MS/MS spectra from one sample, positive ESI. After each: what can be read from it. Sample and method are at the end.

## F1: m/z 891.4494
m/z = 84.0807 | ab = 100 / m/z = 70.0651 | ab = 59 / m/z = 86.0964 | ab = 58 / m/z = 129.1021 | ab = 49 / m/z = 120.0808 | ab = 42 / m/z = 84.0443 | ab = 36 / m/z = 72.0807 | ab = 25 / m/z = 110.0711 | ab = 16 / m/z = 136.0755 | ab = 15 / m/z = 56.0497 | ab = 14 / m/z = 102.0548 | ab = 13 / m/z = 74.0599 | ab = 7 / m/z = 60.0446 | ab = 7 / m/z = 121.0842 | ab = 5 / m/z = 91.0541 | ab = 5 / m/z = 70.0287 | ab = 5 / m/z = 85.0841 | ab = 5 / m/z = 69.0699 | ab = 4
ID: By mass alone: 136.0755 C8H10NO+, 129.1021 C6H13N2O+, 120.0808 C8H10N+, 110.0711 C5H8N3+, 102.0548 C4H8NO2+, 86.0964 C5H12N+, 84.0807 C5H10N+, 84.0443 C4H6NO+, 74.0599 C3H8NO+, 72.0807 C4H10N+, 70.0651 C4H8N+, 60.0446 C2H6NO+, 56.0497 C3H6N+. No confident formula. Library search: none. Eluted at 5.3 min.

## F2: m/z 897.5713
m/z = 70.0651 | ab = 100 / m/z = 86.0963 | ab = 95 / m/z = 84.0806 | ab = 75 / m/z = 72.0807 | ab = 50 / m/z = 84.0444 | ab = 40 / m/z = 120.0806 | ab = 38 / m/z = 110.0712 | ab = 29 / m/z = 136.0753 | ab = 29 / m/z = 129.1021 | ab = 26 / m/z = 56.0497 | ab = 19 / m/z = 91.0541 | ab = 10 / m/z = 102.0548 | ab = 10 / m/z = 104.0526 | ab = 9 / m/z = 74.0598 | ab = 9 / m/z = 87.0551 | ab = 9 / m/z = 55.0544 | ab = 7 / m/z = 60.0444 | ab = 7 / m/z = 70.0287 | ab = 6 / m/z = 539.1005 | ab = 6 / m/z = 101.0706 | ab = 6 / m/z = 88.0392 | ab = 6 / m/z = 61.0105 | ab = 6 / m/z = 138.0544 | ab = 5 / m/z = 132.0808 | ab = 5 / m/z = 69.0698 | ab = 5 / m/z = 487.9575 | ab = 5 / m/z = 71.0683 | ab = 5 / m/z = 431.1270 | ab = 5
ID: By mass alone: 136.0753 C8H10NO+, 132.0808 C9H10N+, 129.1021 C6H13N2O+, 120.0806 C8H10N+, 110.0712 C5H8N3+, 102.0548 C4H8NO2+, 101.0706 C4H9N2O+, 91.0541 C7H7+, 88.0392 C3H6NO2+, 87.0551 C3H7N2O+, 86.0963 C5H12N+, 84.0806 C5H10N+, 84.0444 C4H6NO+, 74.0598 C3H8NO+, 72.0807 C4H10N+, 70.0651 C4H8N+, 70.0287 C3H4NO+, 69.0698 C5H9+, 60.0444 C2H6NO+, 56.0497 C3H6N+, 55.0544 C4H7+. No confident formula. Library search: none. Eluted at 5.3 min.

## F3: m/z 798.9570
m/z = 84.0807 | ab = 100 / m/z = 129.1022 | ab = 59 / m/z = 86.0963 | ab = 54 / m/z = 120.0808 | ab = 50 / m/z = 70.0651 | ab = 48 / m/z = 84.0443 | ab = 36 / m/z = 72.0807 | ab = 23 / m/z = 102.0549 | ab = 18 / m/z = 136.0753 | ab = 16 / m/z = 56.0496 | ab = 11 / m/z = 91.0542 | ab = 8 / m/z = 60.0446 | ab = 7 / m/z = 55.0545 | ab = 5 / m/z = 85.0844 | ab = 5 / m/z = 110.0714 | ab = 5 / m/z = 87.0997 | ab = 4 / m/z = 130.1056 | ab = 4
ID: By mass alone: 129.1022 C6H13N2O+, 120.0808 C8H10N+, 102.0549 C4H8NO2+, 91.0542 C7H7+, 86.0963 C5H12N+, 84.0807 C5H10N+, 84.0443 C4H6NO+, 72.0807 C4H10N+, 70.0651 C4H8N+, 60.0446 C2H6NO+, 56.0496 C3H6N+, 55.0545 C4H7+. No confident formula. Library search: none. Eluted at 5.3 min.

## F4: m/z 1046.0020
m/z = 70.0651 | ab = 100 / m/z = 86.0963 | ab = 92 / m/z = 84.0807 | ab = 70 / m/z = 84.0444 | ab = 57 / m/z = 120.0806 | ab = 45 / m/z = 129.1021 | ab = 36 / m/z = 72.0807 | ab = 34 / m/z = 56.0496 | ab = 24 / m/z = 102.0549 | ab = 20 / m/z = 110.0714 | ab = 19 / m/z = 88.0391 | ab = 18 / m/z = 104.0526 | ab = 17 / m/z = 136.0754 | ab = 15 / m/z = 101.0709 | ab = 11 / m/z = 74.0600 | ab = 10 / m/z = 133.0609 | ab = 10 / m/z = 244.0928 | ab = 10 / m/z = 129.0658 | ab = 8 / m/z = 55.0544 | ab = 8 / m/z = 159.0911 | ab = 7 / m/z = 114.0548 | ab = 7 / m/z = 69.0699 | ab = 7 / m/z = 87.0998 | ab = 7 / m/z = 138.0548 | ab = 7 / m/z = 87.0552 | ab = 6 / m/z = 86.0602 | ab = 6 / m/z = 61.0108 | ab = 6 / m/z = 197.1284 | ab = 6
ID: By mass alone: 159.0911 C10H11N2+, 138.0548 C7H8NO2+, 136.0754 C8H10NO+, 129.1021 C6H13N2O+, 129.0658 C5H9N2O2+, 120.0806 C8H10N+, 114.0548 C5H8NO2+, 110.0714 C5H8N3+, 102.0549 C4H8NO2+, 101.0709 C4H9N2O+, 88.0391 C3H6NO2+, 87.0552 C3H7N2O+, 86.0963 C5H12N+, 86.0602 C4H8NO+, 84.0807 C5H10N+, 84.0444 C4H6NO+, 74.0600 C3H8NO+, 72.0807 C4H10N+, 70.0651 C4H8N+, 69.0699 C5H9+, 56.0496 C3H6N+, 55.0544 C4H7+. No confident formula. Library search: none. Eluted at 5.4 min.

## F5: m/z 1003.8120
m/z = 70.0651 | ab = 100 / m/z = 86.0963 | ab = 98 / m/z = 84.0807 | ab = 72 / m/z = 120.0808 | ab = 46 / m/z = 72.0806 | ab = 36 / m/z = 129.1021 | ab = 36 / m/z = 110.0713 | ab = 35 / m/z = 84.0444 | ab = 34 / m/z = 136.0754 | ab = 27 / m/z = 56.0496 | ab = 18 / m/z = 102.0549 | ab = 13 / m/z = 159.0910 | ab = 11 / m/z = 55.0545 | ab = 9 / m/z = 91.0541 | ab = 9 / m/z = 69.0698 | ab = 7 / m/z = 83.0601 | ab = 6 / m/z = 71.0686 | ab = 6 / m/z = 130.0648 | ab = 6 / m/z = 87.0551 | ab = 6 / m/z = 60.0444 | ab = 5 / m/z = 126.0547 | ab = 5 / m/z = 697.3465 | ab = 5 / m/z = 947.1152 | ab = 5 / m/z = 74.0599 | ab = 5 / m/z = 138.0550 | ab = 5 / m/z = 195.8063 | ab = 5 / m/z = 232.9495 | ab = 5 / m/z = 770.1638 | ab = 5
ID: By mass alone: 159.0910 C10H11N2+, 136.0754 C8H10NO+, 130.0648 C9H8N+, 129.1021 C6H13N2O+, 126.0547 C6H8NO2+, 120.0808 C8H10N+, 110.0713 C5H8N3+, 102.0549 C4H8NO2+, 91.0541 C7H7+, 87.0551 C3H7N2O+, 86.0963 C5H12N+, 84.0807 C5H10N+, 84.0444 C4H6NO+, 83.0601 C4H7N2+, 72.0806 C4H10N+, 70.0651 C4H8N+, 69.0698 C5H9+, 60.0444 C2H6NO+, 56.0496 C3H6N+, 55.0545 C4H7+. No confident formula. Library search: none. Eluted at 5.4 min.

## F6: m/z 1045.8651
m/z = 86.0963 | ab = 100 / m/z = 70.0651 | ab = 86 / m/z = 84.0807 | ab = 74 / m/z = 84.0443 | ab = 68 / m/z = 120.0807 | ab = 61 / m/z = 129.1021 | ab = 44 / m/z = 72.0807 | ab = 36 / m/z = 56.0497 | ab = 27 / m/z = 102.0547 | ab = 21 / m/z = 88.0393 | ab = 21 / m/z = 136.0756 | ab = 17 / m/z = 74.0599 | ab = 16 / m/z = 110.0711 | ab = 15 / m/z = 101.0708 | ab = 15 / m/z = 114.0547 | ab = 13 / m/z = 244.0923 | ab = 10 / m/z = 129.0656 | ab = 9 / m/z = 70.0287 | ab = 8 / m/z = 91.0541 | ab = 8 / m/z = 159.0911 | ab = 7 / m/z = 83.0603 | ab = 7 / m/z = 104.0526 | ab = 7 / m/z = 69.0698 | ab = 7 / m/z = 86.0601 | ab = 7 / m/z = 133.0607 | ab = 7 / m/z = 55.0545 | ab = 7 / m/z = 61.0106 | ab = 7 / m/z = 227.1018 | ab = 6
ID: By mass alone: 159.0911 C10H11N2+, 136.0756 C8H10NO+, 129.1021 C6H13N2O+, 129.0656 C5H9N2O2+, 120.0807 C8H10N+, 114.0547 C5H8NO2+, 110.0711 C5H8N3+, 102.0547 C4H8NO2+, 101.0708 C4H9N2O+, 91.0541 C7H7+, 88.0393 C3H6NO2+, 86.0963 C5H12N+, 86.0601 C4H8NO+, 84.0807 C5H10N+, 84.0443 C4H6NO+, 83.0603 C4H7N2+, 74.0599 C3H8NO+, 72.0807 C4H10N+, 70.0651 C4H8N+, 70.0287 C3H4NO+, 69.0698 C5H9+, 56.0497 C3H6N+, 55.0545 C4H7+. No confident formula. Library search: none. Eluted at 5.4 min.

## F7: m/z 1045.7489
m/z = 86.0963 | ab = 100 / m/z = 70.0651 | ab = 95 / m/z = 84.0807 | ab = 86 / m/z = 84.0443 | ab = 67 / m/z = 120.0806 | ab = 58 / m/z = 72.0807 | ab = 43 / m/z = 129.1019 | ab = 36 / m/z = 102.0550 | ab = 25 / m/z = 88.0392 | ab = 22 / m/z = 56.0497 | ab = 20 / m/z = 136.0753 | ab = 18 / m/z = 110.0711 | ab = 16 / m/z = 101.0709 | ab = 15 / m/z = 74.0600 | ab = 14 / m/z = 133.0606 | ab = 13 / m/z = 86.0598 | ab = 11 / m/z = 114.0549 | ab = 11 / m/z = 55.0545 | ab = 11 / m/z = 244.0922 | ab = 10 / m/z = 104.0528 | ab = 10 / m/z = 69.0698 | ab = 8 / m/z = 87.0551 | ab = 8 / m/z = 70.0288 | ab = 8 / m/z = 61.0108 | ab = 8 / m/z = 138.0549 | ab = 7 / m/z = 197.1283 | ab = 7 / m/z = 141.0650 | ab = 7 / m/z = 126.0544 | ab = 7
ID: By mass alone: 138.0549 C7H8NO2+, 136.0753 C8H10NO+, 129.1019 C6H13N2O+, 120.0806 C8H10N+, 114.0549 C5H8NO2+, 110.0711 C5H8N3+, 102.0550 C4H8NO2+, 101.0709 C4H9N2O+, 88.0392 C3H6NO2+, 87.0551 C3H7N2O+, 86.0963 C5H12N+, 86.0598 C4H8NO+, 84.0807 C5H10N+, 84.0443 C4H6NO+, 74.0600 C3H8NO+, 72.0807 C4H10N+, 70.0651 C4H8N+, 70.0288 C3H4NO+, 69.0698 C5H9+, 56.0497 C3H6N+, 55.0545 C4H7+. No confident formula. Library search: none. Eluted at 5.4 min.

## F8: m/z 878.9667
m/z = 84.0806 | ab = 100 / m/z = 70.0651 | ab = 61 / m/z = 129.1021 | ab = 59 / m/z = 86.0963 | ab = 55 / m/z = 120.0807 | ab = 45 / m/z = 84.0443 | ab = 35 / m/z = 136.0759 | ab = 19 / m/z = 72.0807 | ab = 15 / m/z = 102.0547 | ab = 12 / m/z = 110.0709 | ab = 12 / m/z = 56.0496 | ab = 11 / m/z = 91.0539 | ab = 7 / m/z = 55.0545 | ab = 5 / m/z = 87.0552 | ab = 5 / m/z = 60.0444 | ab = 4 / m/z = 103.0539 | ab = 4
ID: By mass alone: 136.0759 C8H10NO+, 129.1021 C6H13N2O+, 120.0807 C8H10N+, 110.0709 C5H8N3+, 102.0547 C4H8NO2+, 91.0539 C7H7+, 86.0963 C5H12N+, 84.0806 C5H10N+, 84.0443 C4H6NO+, 72.0807 C4H10N+, 70.0651 C4H8N+, 56.0496 C3H6N+, 55.0545 C4H7+. No confident formula. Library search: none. Eluted at 5.4 min.

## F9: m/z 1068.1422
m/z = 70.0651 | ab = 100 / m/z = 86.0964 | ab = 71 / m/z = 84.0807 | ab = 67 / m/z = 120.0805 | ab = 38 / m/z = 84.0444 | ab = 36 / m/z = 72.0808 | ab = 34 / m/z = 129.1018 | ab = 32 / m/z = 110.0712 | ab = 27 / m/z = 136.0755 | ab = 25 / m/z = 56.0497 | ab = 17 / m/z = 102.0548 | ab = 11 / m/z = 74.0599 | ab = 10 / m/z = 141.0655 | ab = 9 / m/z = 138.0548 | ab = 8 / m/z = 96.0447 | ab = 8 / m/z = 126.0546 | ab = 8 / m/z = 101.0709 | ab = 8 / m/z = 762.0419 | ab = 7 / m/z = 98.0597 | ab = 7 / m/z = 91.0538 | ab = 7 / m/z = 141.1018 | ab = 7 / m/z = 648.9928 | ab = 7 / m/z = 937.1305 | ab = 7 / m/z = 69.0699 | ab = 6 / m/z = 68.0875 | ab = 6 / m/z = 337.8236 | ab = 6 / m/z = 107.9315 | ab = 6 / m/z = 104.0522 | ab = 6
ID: By mass alone: 141.0655 C6H9N2O2+, 138.0548 C7H8NO2+, 136.0755 C8H10NO+, 120.0805 C8H10N+, 110.0712 C5H8N3+, 102.0548 C4H8NO2+, 101.0709 C4H9N2O+, 98.0597 C5H8NO+, 96.0447 C5H6NO+, 91.0538 C7H7+, 86.0964 C5H12N+, 84.0807 C5H10N+, 84.0444 C4H6NO+, 74.0599 C3H8NO+, 72.0808 C4H10N+, 70.0651 C4H8N+, 69.0699 C5H9+, 56.0497 C3H6N+. No confident formula. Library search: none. Eluted at 5.5 min.

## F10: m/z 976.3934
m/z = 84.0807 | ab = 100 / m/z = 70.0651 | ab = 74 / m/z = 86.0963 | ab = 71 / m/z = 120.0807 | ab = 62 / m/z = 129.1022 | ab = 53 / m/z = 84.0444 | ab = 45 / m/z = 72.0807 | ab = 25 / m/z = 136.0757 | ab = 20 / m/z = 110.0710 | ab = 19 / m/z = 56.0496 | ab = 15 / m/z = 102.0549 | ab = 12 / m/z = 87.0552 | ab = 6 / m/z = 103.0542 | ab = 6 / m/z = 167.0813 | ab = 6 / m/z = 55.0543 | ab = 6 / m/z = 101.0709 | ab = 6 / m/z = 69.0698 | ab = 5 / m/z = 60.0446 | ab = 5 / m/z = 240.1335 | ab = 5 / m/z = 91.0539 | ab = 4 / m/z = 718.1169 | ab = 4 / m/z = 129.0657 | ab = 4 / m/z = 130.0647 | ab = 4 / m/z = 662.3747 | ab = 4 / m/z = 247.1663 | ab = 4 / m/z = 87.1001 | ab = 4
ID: By mass alone: 167.0813 C8H11N2O2+, 136.0757 C8H10NO+, 129.1022 C6H13N2O+, 120.0807 C8H10N+, 110.0710 C5H8N3+, 103.0542 C8H7+, 102.0549 C4H8NO2+, 101.0709 C4H9N2O+, 87.0552 C3H7N2O+, 86.0963 C5H12N+, 84.0807 C5H10N+, 84.0444 C4H6NO+, 72.0807 C4H10N+, 70.0651 C4H8N+, 69.0698 C5H9+, 56.0496 C3H6N+, 55.0543 C4H7+. No confident formula. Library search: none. Eluted at 5.5 min.

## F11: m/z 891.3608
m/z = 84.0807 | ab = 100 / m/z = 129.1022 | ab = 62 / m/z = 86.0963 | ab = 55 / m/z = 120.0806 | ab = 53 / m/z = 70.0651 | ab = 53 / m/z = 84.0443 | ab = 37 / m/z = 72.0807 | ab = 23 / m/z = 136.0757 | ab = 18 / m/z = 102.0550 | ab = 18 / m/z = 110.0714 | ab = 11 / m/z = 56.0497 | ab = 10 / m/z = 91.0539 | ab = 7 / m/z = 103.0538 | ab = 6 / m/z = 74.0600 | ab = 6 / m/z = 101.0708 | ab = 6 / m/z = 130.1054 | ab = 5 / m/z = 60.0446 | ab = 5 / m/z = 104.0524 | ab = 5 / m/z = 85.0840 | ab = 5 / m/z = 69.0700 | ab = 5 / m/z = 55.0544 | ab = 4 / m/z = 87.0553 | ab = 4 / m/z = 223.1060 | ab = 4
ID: By mass alone: 136.0757 C8H10NO+, 129.1022 C6H13N2O+, 120.0806 C8H10N+, 103.0538 C8H7+, 102.0550 C4H8NO2+, 101.0708 C4H9N2O+, 91.0539 C7H7+, 86.0963 C5H12N+, 84.0807 C5H10N+, 84.0443 C4H6NO+, 74.0600 C3H8NO+, 72.0807 C4H10N+, 70.0651 C4H8N+, 56.0497 C3H6N+. No confident formula. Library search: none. Eluted at 5.5 min.

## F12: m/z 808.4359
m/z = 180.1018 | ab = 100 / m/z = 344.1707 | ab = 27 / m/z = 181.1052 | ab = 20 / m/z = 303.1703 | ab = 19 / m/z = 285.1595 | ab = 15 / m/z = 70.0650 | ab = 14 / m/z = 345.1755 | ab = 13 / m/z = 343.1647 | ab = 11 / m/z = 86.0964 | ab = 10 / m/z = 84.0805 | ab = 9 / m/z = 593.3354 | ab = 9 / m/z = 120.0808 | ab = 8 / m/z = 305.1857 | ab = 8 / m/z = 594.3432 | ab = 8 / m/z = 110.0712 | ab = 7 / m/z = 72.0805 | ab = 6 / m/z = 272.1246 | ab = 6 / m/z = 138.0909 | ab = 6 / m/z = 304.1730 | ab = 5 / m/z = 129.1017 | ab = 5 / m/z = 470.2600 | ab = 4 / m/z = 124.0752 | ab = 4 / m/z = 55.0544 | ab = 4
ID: By mass alone: 120.0808 C8H10N+, 110.0712 C5H8N3+, 86.0964 C5H12N+, 84.0805 C5H10N+, 72.0805 C4H10N+, 70.0650 C4H8N+. No confident formula. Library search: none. Eluted at 5.8 min.

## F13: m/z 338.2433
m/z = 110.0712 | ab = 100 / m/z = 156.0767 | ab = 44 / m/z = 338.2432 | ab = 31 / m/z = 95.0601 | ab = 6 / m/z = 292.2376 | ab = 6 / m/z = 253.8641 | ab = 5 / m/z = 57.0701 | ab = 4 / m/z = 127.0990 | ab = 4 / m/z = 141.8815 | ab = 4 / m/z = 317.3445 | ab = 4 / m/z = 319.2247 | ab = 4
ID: Tentatively 2-(dodecanoylamino)-3-(1H-imidazol-5-yl)propanoic acid, CCCCCCCCCCCC(=O)NC(Cc1cnc[nH]1)C(=O)O or a related isomer (C18H31N3O3, [M+H]+). Class: Carboxylic acids and derivatives. Estimated probability 0.59. Eluted at 6.0 min.
Peaks:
57.0701 C4H9+
95.0601 C5H7N2+
110.0712 C5H8N3+
156.0767 C6H10N3O2+
292.2376 C17H30N3O+ (loss of CH2O2)
338.2432 C18H32N3O3+ (precursor)
Candidates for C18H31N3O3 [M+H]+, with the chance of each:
2-(dodecanoylamino)-3-(1H-imidazol-5-yl)propanoic acid, CCCCCCCCCCCC(=O)NC(Cc1cnc[nH]1)C(=O)O, p=0.59
none of these, p=0.41

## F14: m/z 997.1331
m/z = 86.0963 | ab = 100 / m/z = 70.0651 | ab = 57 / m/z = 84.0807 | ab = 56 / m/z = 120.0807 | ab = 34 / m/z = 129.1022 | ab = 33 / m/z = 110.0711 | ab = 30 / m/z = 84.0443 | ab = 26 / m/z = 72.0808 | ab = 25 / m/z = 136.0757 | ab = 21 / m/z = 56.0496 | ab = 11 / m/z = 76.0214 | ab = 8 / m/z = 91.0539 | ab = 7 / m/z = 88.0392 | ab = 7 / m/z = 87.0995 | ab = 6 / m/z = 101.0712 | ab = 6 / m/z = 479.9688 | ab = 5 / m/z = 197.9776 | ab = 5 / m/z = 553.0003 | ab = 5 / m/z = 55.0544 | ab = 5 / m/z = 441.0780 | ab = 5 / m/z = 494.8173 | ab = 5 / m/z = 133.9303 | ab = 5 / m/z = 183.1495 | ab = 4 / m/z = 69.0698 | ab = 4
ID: By mass alone: 136.0757 C8H10NO+, 129.1022 C6H13N2O+, 120.0807 C8H10N+, 110.0711 C5H8N3+, 101.0712 C4H9N2O+, 91.0539 C7H7+, 88.0392 C3H6NO2+, 86.0963 C5H12N+, 84.0807 C5H10N+, 84.0443 C4H6NO+, 72.0808 C4H10N+, 70.0651 C4H8N+, 56.0496 C3H6N+, 55.0544 C4H7+. No confident formula. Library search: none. Eluted at 6.1 min.

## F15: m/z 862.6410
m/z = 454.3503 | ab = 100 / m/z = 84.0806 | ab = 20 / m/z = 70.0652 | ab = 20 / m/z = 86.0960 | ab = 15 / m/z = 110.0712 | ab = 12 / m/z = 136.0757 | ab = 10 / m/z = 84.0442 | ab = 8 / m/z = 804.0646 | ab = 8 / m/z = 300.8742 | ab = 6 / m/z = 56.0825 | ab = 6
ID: By mass alone: 136.0757 C8H10NO+, 110.0712 C5H8N3+, 86.0960 C5H12N+, 84.0806 C5H10N+, 84.0442 C4H6NO+, 70.0652 C4H8N+. No confident formula. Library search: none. Eluted at 6.2 min.

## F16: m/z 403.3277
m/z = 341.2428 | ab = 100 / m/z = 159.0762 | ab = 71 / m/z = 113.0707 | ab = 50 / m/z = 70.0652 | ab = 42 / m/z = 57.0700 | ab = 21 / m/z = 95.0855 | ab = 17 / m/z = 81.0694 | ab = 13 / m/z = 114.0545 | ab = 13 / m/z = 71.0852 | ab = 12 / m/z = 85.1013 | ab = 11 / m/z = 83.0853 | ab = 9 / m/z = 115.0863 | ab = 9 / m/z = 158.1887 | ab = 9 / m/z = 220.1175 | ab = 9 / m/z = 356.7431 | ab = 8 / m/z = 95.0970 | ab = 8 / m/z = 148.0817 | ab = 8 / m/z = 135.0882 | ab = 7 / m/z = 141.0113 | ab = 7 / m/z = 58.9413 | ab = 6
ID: C20H43N4O4+; most likely C20H39N3O4 as [M+NH4]+. No structure assigned. Estimated probability 0.77. Eluted at 6.6 min.
Peaks:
57.0700 C4H9+
70.0652 C4H8N+
71.0852 C5H11+
81.0694 C6H9+
83.0853 C6H11+
85.1013 C6H13+
95.0855 C7H11+
113.0707 C5H9N2O+
114.0545 C5H8NO2+
115.0863 C5H11N2O+
159.0762 C6H11N2O3+
Candidates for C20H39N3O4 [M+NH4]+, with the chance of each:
Citrulline-C14:0, CCCCCCCCCCCCCC(=O)NC(CCCNC(N)=O)C(=O)O (in silico), p=0.21
none of these, p=0.79

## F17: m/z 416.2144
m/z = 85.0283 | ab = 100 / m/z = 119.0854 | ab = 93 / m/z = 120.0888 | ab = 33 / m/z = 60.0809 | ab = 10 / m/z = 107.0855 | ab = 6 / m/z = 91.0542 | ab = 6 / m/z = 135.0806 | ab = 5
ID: By mass alone: 135.0806 C9H11O+, 119.0854 C9H11+, 107.0855 C8H11+, 91.0542 C7H7+, 85.0283 C4H5O2+, 60.0809 C3H10N+. No confident formula. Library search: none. Eluted at 6.8 min.

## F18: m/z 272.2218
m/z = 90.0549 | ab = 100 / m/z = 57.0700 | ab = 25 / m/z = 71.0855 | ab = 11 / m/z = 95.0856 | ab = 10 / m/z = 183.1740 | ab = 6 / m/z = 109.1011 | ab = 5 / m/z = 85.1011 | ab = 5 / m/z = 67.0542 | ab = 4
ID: C15H30NO3+; most likely C15H29NO3 as [M+H]+. No structure assigned. Class: Carboxylic acids and derivatives. Estimated probability 0.97. Eluted at 7.3 min.
Peaks:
57.0700 C4H9+
67.0542 C5H7+
71.0855 C5H11+
85.1011 C6H13+
90.0549 C3H8NO2+
95.0856 C7H11+
109.1011 C8H13+
183.1740 C12H23O+ (loss of C3H7NO2)
Candidates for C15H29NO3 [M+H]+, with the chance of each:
2-(dodecanoylamino)propanoic acid, CCCCCCCCCCCC(=O)NC(C)C(=O)O, p=0.30
N-Dodecanoyl-N-methylglycine, CCCCCCCCCCCC(=O)N(C)CC(=O)O, p=0.13
none of these, p=0.57

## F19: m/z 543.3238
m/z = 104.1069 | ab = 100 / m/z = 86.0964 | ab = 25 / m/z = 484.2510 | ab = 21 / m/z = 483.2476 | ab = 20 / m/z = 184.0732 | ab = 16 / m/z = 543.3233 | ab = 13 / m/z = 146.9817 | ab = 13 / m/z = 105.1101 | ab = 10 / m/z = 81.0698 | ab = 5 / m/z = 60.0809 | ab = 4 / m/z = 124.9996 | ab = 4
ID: Likely the lipid LPC 18:2 (C26H50NO7P, [M+Na]+). The selected precursor is its M+1 isotope peak. Estimated probability 0.73. Eluted at 7.4 min.

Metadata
Organism: Mus musculus
Mass spectrometer: Q Exactive
Data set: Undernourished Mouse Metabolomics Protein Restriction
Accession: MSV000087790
